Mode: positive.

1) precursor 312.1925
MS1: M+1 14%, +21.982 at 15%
peak 70.0653 / 1.000 C4H8N+; peak 72.0810 / 0.037; peak 116.0709 / 0.328 C5H10NO2+; peak 169.1340 / 0.988 C9H17N2O+; peak 192.0634 / 0.032; peak 197.1290 / 0.676 C10H17N2O2+; peak 213.1237 / 0.104 C10H17N2O3+ (C5H9NO lost); peak 215.1396 / 0.304 C10H19N2O3+ (C5H7NO lost); peak 312.1923 / 0.294 C15H26N3O4+ (precursor)
Call: Tentatively Pro-Val-Pro, CC(C)C(NC(=O)C1CCCN1)C(=O)N1CCCC1C(=O)O or a related isomer (C15H25N3O4, [M+H]+). Class: Carboxylic acids and derivatives. Observed at 464 s. Collision energy 30.
Possible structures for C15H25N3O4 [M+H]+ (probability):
Pro-Val-Pro, CC(C)C(NC(=O)C1CCCN1)C(=O)N1CCCC1C(=O)O (0.61)
Val-pro-pro, CC(C)C(N)C(=O)N1CCCC1C(=O)N1CCCC1C(=O)O (0.06)
other (0.33)

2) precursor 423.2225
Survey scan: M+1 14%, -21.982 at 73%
peak 138.0532 / 0.035 C5H9NNaO2+; peak 209.0902 / 0.035 C8H14N2NaO3+; peak 211.1058 / 0.053 C8H16N2NaO3+; peak 255.1319 / 0.045 C10H20N2NaO4+; peak 308.1591 / 0.201 C13H23N3NaO4+; peak 322.1736 / 0.023 C14H25N3NaO4+; peak 352.1856 / 0.166 C15H27N3NaO5+ (C3H5NO lost); peak 379.1961 / 0.210 C16H28N4NaO5+ (C2H4O lost); peak 423.2225 / 1.000 C18H32N4NaO6+ (precursor)
Call: Tentative composition C18H32N4NaO6+. Observed at 466 s. Collision energy 30.
Possible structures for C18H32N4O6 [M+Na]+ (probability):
Ala-Leu-Thr-Pro, CC(C)CC(NC(=O)C(C)N)C(=O)NC(C(=O)N1CCCC1C(=O)O)C(C)O (0.07)
CCC(C)C(N)C(=O)NC(C(=O)NC(C)C(=O)N1CCCC1C(=O)O)C(C)O (in silico) (0.03)
other (0.90)

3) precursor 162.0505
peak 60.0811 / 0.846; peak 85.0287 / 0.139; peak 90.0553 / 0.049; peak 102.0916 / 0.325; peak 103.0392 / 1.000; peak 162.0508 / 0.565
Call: By mass alone: 103.0392 C4H7O3+. The spectrum may be mixed. Observed at 469 s. Collision energy 30.

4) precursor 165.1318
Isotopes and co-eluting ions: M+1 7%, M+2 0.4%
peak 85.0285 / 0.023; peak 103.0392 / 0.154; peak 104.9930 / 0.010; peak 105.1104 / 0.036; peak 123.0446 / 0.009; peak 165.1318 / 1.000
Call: Neutral losses: C2H4O2 to 105.1104. Observed at 470 s. Collision energy 30.

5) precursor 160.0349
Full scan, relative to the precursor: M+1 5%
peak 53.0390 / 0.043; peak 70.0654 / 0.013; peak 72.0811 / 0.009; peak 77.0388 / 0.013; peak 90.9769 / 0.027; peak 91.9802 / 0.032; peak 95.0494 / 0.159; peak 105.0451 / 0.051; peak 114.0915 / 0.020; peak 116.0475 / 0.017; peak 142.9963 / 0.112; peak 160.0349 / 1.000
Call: No annotation. Observed at 471 s. Collision energy 30.

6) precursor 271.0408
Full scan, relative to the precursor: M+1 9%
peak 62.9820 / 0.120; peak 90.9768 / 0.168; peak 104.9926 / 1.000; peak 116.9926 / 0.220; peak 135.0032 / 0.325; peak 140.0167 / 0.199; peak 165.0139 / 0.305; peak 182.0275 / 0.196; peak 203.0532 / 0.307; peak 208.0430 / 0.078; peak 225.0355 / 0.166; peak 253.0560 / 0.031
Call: Neutral losses: CH2O2 to 225.0355, C6H12O6 to 90.9768. Observed at 474 s. Collision energy 30.

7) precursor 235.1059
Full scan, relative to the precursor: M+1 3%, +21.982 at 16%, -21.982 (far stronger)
peak 70.0654 / 0.039 C4H8N+; peak 138.0529 / 0.931 C5H9NNaO2+ (C5H7NO lost); peak 167.0785 / 0.021; peak 189.1029 / 0.033; peak 235.1061 / 1.000 C10H16N2NaO3+ (precursor)
Call: Tentatively Pro-Pro, O=C(O)C1CCCN1C(=O)C1CCCN1 or a related isomer (C10H16N2O3, [M+Na]+). Class: Carboxylic acids and derivatives. This ion alone may not settle the call. Observed at 477 s. Collision energy 30.

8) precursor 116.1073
peak 70.0653 / 1.000 C4H8N+ (C2H6O lost); peak 72.0809 / 0.067 C4H10N+ (C2H4O lost)
Call: Ion formula C6H14NO+; adduct and structure open. The spectrum may be mixed. Observed at 477 s. Collision energy 30.

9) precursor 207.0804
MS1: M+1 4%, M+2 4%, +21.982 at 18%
peak 56.0499 / 0.292 C3H6N+; peak 61.0110 / 0.089 C2H5S+; peak 74.0602 / 0.072 C3H8NO+; peak 104.0531 / 1.000 C4H10NS+; peak 131.0458 / 0.029; peak 142.0505 / 0.024; peak 159.0768 / 0.219 C6H11N2O3+ (CH4S lost); peak 207.0806 / 0.056 C7H15N2O3S+ (precursor)
Call: [M+H]+ of C7H14N2O3S; probably Methionylglycine, CSCCC(N)C(=O)NCC(=O)O or a near isomer. Class: Carboxylic acids and derivatives. Observed at 479 s. Collision energy 30.
Possible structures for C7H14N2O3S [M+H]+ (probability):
Methionylglycine, CSCCC(N)C(=O)NCC(=O)O (0.76)
other (0.24)

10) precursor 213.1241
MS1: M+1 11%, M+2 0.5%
peak 70.0653 / 1.000 C4H8N+; peak 116.0709 / 0.273 C5H10NO2+ (C5H7NO lost); peak 213.1240 / 0.546 C10H17N2O3+ (precursor)
Call: Tentatively Pro-Pro, O=C(O)C1CCCN1C(=O)C1CCCN1 or a related isomer (C10H16N2O3, [M+H]+). Class: Carboxylic acids and derivatives. Observed at 479 s. Collision energy 30.
Possible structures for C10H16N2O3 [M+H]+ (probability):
Pro-Pro, O=C(O)C1CCCN1C(=O)C1CCCN1 (0.61)
other (0.39)

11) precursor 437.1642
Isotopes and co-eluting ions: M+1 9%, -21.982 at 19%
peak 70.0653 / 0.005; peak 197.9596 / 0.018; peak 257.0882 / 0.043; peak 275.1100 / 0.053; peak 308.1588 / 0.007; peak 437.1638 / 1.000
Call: Neutral losses: C6H10O5 to 275.1100. By mass alone: 70.0653 C4H8N+. Observed at 480 s. Collision energy 30.

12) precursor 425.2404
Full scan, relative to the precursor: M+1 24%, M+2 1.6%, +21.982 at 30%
peak 70.0653 / 0.251 C4H8N+; peak 72.0810 / 0.047 C4H10N+; peak 86.0967 / 0.032; peak 110.0716 / 0.706 C5H8N3+; peak 116.0710 / 0.077 C5H10NO2+; peak 138.0666 / 0.108 C6H8N3O+; peak 164.1187 / 0.240 C9H14N3+; peak 185.1657 / 0.054 C10H21N2O+; peak 192.1138 / 0.053 C10H14N3O+; peak 209.1403 / 1.000 C10H17N4O+; peak 213.1239 / 0.938 C10H17N2O3+; peak 213.1612 / 0.033; peak 237.1353 / 0.972 C11H17N4O2+; peak 332.2090 / 0.156; peak 350.2193 / 0.110
Call: Tentatively Pro-Pro, O=C(O)C1CCCN1C(=O)C1CCCN1 or a related isomer (C10H16N2O3, [2M+H]+). Class: Carboxylic acids and derivatives. This ion alone may not settle the call. Observed at 481 s. Collision energy 30.

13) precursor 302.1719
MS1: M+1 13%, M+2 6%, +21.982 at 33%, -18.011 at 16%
peak 60.0447 / 0.035; peak 70.0653 / 0.217 C4H8N+; peak 72.0809 / 0.100 C4H10N+; peak 86.0963 / 0.021; peak 87.0554 / 0.027; peak 114.0917 / 0.033; peak 116.0709 / 1.000 C5H10NO2+; peak 157.0976 / 0.064 C7H13N2O2+; peak 159.1132 / 0.565 C7H15N2O2+; peak 185.0925 / 0.051 C8H13N2O3+; peak 187.1084 / 0.144 C8H15N2O3+; peak 215.1398 / 0.126 C10H19N2O3+ (C3H5NO2 lost); peak 302.1719 / 0.082 C13H24N3O5+ (precursor)
Call: [M+H]+ of C13H23N3O5; probably Ser-Val-Pro, CC(C)C(NC(=O)C(N)CO)C(=O)N1CCCC1C(=O)O or a near isomer. Class: Carboxylic acids and derivatives. Observed at 482 s. Collision energy 30.
Possible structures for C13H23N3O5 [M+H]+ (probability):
Ser-Val-Pro, CC(C)C(NC(=O)C(N)CO)C(=O)N1CCCC1C(=O)O (0.72)
other (0.28)

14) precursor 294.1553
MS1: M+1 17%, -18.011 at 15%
peak 83.0605 / 0.031; peak 84.0447 / 0.060 C4H6NO+; peak 86.0966 / 0.161 C5H12N+; peak 88.0397 / 0.067 C3H6NO2+; peak 97.0286 / 0.040 C5H5O2+; peak 101.0714 / 0.032; peak 120.0811 / 0.718 C8H10N+; peak 127.0395 / 0.056 C6H7O3+; peak 130.0503 / 0.256 C5H8NO3+; peak 132.1024 / 0.179 C6H14NO2+; peak 144.1021 / 0.060 C7H14NO2+; peak 147.0768 / 0.570; peak 161.0688 / 0.042; peak 165.1027 / 0.041; peak 166.0871 / 0.046 C9H12NO2+; peak 210.1129 / 0.032; peak 212.1287 / 0.094 C11H18NO3+ (CH6O4 lost); peak 230.1394 / 0.432 C11H20NO4+ (CH2O2 + H2O lost); peak 248.1506 / 0.109 C11H22NO5+ (CH2O2 lost); peak 258.1346 / 0.452 C12H20NO5+ (2 H2O lost); peak 276.1449 / 1.000 C12H22NO6+ (H2O lost); peak 277.1191 / 0.127
Call: Likely formula C12H23NO7 ([M+H]+, ion C12H24NO7+). Class: Carboxylic acids and derivatives. Observed at 482 s. Collision energy 30.
Possible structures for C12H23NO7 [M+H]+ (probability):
CC(C)CC(NC(C=O)C(O)C(O)C(O)CO)C(=O)O (0.07)
CC(C)CC(NCC(=O)C(O)C(O)C(O)CO)C(=O)O (0.06)
other (0.87)

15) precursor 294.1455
peak 84.0447 / 0.049 C4H6NO+; peak 86.0966 / 0.092 C5H12N+; peak 88.0394 / 0.021; peak 101.0712 / 0.037; peak 120.0811 / 1.000 C8H10N+; peak 127.0393 / 0.027; peak 130.0502 / 0.394 C5H8NO3+; peak 131.0494 / 0.021; peak 132.1023 / 0.084 C6H14NO2+; peak 144.1023 / 0.032; peak 147.0768 / 0.857 C5H11N2O3+; peak 161.0689 / 0.021; peak 165.1027 / 0.064 C9H13N2O+; peak 212.1284 / 0.048 C11H18NO3+ (C3H2N2O lost); peak 230.1395 / 0.231; peak 231.1130 / 0.020; peak 248.1506 / 0.049; peak 258.1346 / 0.217; peak 260.0923 / 0.023; peak 276.1448 / 0.457; peak 277.1188 / 0.124 C14H17N2O4+ (NH3 lost); peak 294.1459 / 0.298 C14H20N3O4+ (precursor)
Call: Tentatively Phe-Gln, NC(=O)CCC(NC(=O)C(N)Cc1ccccc1)C(=O)O or a related isomer (C14H19N3O4, [M+H]+). Class: Carboxylic acids and derivatives. The spectrum may be mixed. Observed at 483 s. Collision energy 30.
Possible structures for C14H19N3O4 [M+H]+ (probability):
Phe-Gln, NC(=O)CCC(NC(=O)C(N)Cc1ccccc1)C(=O)O (0.62)
other (0.38)

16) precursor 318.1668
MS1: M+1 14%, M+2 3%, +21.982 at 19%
peak 84.0446 / 0.060 C4H6NO+; peak 86.0966 / 0.479 C5H12N+; peak 102.0552 / 0.087 C4H8NO2+; peak 130.0504 / 0.131 C5H8NO3+; peak 143.1183 / 1.000 C7H15N2O+; peak 148.0609 / 0.562 C5H10NO4+; peak 157.1341 / 0.031; peak 171.1133 / 0.264 C8H15N2O2+; peak 261.1461 / 0.020
Call: Tentatively Ala-Val-Glu, CC(N)C(=O)NC(C(=O)NC(CCC(=O)O)C(=O)O)C(C)C or a related isomer (C13H23N3O6, [M+H]+). Observed at 483 s. Collision energy 30.
Possible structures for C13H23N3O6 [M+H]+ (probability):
Ala-Val-Glu, CC(N)C(=O)NC(C(=O)NC(CCC(=O)O)C(=O)O)C(C)C (0.28)
other (0.72)

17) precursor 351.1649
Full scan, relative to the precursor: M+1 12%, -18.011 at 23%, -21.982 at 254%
peak 86.0966 / 0.023 C5H12N+; peak 109.0374 / 0.012; peak 138.0533 / 0.027 C5H9NNaO2+; peak 154.0503 / 0.011; peak 155.0432 / 0.115 C4H8N2NaO3+; peak 164.1080 / 0.017 C10H14NO+; peak 189.1241 / 0.006; peak 208.1062 / 0.081 C8H15N3NaO2+; peak 230.1397 / 0.012; peak 236.1015 / 0.029 C9H15N3NaO3+; peak 237.0843 / 0.016 C9H14N2NaO4+; peak 252.0963 / 0.040 C9H15N3NaO4+ (C5H9NO lost); peak 254.1118 / 0.317 C9H17N3NaO4+ (C5H7NO lost); peak 267.1349 / 0.102 C13H19N2O4+ (CH5N2NaO lost); peak 297.1457 / 0.020 C14H21N2O5+ (H3N2Na lost); peak 315.1566 / 0.035; peak 323.1727 / 0.011; peak 333.1643 / 0.016; peak 334.1372 / 0.032; peak 351.1654 / 1.000 C14H24N4NaO5+ (precursor)
Call: Tentatively Asn-Val-Pro, CC(C)C(NC(=O)C(N)CC(N)=O)C(=O)N1CCCC1C(=O)O or a related isomer (C14H24N4O5, [M+Na]+). Class: Carboxylic acids and derivatives. This ion alone may not settle the call. Observed at 485 s. Collision energy 30.

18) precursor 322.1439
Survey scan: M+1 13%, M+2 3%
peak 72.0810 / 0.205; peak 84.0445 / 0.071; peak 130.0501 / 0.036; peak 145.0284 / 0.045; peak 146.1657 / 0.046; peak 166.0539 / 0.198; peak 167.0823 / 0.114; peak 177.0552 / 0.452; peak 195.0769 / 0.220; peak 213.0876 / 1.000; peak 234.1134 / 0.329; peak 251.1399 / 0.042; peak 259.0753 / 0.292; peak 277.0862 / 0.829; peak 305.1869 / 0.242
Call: Neutral losses: C2H7N to 277.0862. Formula candidates: C12H24N3O5S+ (score 0.61, explains 80%). If right, neutral C12H23N3O5S, [M+H]+. Assuming C12H24N3O5S+: main product ions: 277.0862 C10H17N2O5S+, 259.0753 C10H15N2O4S+, 213.0876 C9H13N2O4+, 195.0769 C9H11N2O3+, 177.0552 C10H9O3+, 167.0823 C8H11N2O2+, 166.0539 C5H12NO3S+, 146.1657 C7H20N3+, 145.0284 C9H5O2+, 84.0445 C4H6NO+, 72.0810 C4H10N+. Observed at 485 s. Collision energy 30.

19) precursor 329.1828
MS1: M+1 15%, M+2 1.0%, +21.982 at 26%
peak 70.0653 / 0.540 C4H8N+; peak 72.0810 / 0.344 C4H10N+; peak 87.0554 / 0.048 C3H7N2O+; peak 115.0503 / 0.031; peak 116.0709 / 0.380 C5H10NO2+; peak 127.0869 / 0.112 C6H11N2O+; peak 141.1026 / 0.161 C7H13N2O+; peak 152.0708 / 0.021; peak 169.0977 / 0.188 C8H13N2O2+; peak 169.1340 / 0.213 C9H17N2O+; peak 186.1243 / 1.000 C8H16N3O2+; peak 197.1291 / 0.098 C10H17N2O2+; peak 212.1038 / 0.042 C9H14N3O3+; peak 214.1192 / 0.387 C9H16N3O3+; peak 215.1396 / 0.309 C10H19N2O3+; peak 232.1301 / 0.021; peak 283.1774 / 0.021; peak 295.1302 / 0.027; peak 329.1829 / 0.086 C14H25N4O5+ (precursor)
Call: Tentatively Asn-Val-Pro, CC(C)C(NC(=O)C(N)CC(N)=O)C(=O)N1CCCC1C(=O)O or a related isomer (C14H24N4O5, [M+H]+). Class: Carboxylic acids and derivatives. Observed at 487 s. Collision energy 30.
Possible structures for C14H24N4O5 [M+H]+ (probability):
Asn-Val-Pro, CC(C)C(NC(=O)C(N)CC(N)=O)C(=O)N1CCCC1C(=O)O (0.59)
other (0.41)

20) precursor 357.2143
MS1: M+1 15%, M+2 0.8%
peak 70.0654 / 0.354 C4H8N+; peak 86.0966 / 0.101 C5H12N+; peak 130.0503 / 0.062 C5H8NO3+; peak 147.0768 / 0.309 C5H11N2O3+; peak 183.1497 / 0.074 C10H19N2O+; peak 211.1446 / 0.105 C11H19N2O2+; peak 227.1034 / 0.063 C10H15N2O4+; peak 244.1299 / 1.000 C10H18N3O4+; peak 357.2144 / 0.268 C16H29N4O5+ (precursor)
Call: Tentatively Ile-Pro-Gln, CCC(C)C(N)C(=O)N1CCCC1C(=O)NC(CCC(N)=O)C(=O)O or a related isomer (C16H28N4O5, [M+H]+). Observed at 487 s. Collision energy 30.
Possible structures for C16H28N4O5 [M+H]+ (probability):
Ile-Pro-Gln, CCC(C)C(N)C(=O)N1CCCC1C(=O)NC(CCC(N)=O)C(=O)O (0.38)
Leu-Pro-Gln, CC(C)CC(N)C(=O)N1CCCC1C(=O)NC(CCC(N)=O)C(=O)O (0.20)
other (0.42)

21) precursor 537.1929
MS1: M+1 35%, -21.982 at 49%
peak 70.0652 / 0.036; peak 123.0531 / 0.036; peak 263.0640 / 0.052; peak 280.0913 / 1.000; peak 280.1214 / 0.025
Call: No confident match or formula. Observed at 489 s. Collision energy 30.

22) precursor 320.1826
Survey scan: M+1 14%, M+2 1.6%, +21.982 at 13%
peak 74.0603 / 0.104 C3H8NO+; peak 86.0966 / 0.260 C5H12N+; peak 87.0558 / 0.021; peak 101.0713 / 0.113 C4H9N2O+; peak 142.1228 / 0.030; peak 143.1185 / 0.048 C7H15N2O+; peak 173.1290 / 0.315 C8H17N2O2+; peak 187.1447 / 1.000 C9H19N2O2+; peak 201.1239 / 0.099 C9H17N2O3+; peak 215.1398 / 0.295 C10H19N2O3+; peak 219.1349 / 0.039; peak 302.1717 / 0.052 C13H24N3O5+ (H2O lost)
Call: Likely formula C13H25N3O6 ([M+H]+, ion C13H26N3O6+). Observed at 489 s. Collision energy 30.
Possible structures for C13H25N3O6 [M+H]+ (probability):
Thr-Leu-Ser, CC(C)CC(NC(=O)C(N)C(C)O)C(=O)NC(CO)C(=O)O (0.06)
Thr-Ile-Ser, CCC(C)C(NC(=O)C(N)C(C)O)C(=O)NC(CO)C(=O)O (0.04)
other (0.90)

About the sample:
Sample origin: Homo sapiens
MS platform: Thermo Q Exactive Plus Orbitrap
Sample: material: jejunum lumen supernatant; method: HILIC, positive mode; time: time point 11; factor: Time point 11
Data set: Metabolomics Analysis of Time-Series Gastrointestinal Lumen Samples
